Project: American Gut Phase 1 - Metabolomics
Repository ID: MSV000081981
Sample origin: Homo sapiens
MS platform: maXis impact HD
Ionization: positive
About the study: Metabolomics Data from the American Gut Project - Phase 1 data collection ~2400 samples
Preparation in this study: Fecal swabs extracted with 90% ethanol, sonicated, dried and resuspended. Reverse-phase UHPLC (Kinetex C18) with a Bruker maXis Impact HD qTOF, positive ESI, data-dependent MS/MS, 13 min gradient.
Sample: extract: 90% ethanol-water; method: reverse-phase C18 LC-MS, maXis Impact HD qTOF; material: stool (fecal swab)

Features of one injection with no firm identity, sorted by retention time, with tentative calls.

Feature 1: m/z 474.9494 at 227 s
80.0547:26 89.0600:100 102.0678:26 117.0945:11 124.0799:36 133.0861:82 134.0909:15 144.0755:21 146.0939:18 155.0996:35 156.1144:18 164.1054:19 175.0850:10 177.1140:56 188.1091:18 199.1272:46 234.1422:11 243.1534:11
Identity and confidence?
Low-mass fragments fit 144.0755 C5H10N3O2+, 89.0600 C4H9O2+.

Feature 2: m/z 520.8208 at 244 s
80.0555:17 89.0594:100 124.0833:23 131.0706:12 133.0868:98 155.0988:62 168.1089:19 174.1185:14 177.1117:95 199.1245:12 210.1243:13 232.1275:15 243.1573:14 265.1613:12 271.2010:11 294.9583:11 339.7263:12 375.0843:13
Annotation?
Low-mass fragments fit 131.0706 C6H11O3+, 89.0594 C4H9O2+.

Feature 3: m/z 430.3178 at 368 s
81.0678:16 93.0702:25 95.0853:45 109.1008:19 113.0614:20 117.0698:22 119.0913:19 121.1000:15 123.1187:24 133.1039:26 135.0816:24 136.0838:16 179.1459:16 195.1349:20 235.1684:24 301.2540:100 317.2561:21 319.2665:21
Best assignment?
Low-mass fragments fit 117.0698 C9H9+, 109.1008 C8H13+, 95.0853 C7H11+, 93.0702 C7H9+.

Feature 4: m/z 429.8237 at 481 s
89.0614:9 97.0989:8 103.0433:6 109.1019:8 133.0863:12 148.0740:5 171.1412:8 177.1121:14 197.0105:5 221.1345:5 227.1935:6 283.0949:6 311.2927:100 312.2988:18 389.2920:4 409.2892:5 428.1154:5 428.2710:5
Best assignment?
Low-mass fragments fit 109.1019 C8H13+.
